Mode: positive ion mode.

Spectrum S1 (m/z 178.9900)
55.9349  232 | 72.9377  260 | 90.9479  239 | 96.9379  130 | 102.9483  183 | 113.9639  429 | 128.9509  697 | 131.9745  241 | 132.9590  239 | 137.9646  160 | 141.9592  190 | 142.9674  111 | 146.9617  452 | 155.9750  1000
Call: Likely inorganic or metal-containing ion. It comes off at 7.1 min.

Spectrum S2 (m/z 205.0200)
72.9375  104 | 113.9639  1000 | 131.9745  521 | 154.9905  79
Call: Likely inorganic or metal-containing ion. It comes off at 7.6 min.

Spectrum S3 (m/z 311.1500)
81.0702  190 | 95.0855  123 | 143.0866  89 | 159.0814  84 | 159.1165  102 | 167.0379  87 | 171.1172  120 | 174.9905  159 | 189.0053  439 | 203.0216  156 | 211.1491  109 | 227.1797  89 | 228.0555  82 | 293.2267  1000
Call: Low-mass fragments fit 171.1172 C13H15+, 159.1165 C12H15+, 95.0855 C7H11+, 81.0702 C6H9+. No confident formula. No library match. It comes off at 7.7 min.

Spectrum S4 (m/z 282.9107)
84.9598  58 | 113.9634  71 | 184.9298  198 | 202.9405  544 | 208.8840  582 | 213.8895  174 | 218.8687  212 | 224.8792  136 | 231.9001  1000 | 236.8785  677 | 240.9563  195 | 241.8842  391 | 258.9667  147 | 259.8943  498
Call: Likely inorganic or metal-containing ion. It comes off at 7.6 min.

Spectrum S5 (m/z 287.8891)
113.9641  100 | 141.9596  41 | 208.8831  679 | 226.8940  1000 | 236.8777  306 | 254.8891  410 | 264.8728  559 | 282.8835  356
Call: Likely inorganic or metal-containing ion. It comes off at 7.2 min.

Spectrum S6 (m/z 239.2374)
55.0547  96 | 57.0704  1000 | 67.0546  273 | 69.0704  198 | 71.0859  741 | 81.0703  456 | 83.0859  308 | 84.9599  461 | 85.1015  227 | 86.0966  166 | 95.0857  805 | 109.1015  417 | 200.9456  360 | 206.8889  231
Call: Low-mass fragments fit 109.1015 C8H13+, 95.0857 C7H11+, 85.1015 C6H13+, 83.0859 C6H11+, 81.0703 C6H9+, 71.0859 C5H11+, 69.0704 C5H9+, 67.0546 C5H7+, 57.0704 C4H9+, 55.0547 C4H7+. No confident formula. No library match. It comes off at 7.1 min.

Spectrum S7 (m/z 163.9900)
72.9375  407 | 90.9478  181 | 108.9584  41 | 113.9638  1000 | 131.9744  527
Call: Likely inorganic or metal-containing ion. It comes off at 7.6 min.

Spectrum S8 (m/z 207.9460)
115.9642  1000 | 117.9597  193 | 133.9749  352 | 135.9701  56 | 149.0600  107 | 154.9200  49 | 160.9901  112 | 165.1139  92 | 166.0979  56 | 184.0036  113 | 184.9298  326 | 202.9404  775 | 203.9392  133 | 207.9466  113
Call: Likely inorganic or metal-containing ion. It comes off at 7.2 min.

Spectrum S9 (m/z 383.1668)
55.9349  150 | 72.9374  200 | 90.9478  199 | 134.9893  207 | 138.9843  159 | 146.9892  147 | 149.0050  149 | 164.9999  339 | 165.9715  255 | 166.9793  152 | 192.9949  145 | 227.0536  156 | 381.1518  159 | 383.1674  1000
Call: Reads as iron adduct ion (FeC14H35N2O4S+). It comes off at 7.7 min.

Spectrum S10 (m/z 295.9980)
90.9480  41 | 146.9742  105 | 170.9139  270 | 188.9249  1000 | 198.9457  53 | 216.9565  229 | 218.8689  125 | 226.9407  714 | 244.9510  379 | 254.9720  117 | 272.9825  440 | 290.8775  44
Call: Likely inorganic or metal-containing ion. It comes off at 7.4 min.

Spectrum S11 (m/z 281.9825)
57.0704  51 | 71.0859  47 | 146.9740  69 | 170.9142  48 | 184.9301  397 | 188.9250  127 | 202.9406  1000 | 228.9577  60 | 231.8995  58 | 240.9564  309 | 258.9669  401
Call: Likely inorganic or metal-containing ion. It comes off at 7.1 min.

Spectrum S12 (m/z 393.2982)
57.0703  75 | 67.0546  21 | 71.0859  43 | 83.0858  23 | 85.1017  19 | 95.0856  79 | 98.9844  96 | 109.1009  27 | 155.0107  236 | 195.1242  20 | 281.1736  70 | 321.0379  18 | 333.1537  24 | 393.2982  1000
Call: Low-mass fragments fit 109.1009 C8H13+, 95.0856 C7H11+, 85.1017 C6H13+, 83.0858 C6H11+, 71.0859 C5H11+, 67.0546 C5H7+, 57.0703 C4H9+. Tentative formulas, best first: C22H42NaO4+ 0.17. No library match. It comes off at 7.5 min.

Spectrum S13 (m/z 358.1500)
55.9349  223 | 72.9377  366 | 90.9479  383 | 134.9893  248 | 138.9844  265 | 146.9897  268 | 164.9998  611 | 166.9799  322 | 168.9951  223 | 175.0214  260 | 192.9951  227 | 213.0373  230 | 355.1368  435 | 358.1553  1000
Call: No confident formula. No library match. It comes off at 7.5 min.

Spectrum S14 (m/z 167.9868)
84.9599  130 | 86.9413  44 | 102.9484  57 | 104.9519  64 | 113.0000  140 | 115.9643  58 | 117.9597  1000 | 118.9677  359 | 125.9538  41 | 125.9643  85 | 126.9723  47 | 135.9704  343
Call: Likely inorganic or metal-containing ion. It comes off at 7.5 min.

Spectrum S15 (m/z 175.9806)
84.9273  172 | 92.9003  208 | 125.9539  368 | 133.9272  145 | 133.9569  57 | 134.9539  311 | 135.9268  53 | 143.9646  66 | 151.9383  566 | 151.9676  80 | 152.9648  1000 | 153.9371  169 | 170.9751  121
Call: Likely inorganic or metal-containing ion. It comes off at 7.5 min.

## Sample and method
Species: Mus musculus
Acquired on: Q Exactive
Material: ileum
Method: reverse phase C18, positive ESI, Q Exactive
Extract: methanol-water (1:1)
Data set: ABX 3D Mouse Plates 1-16
MassIVE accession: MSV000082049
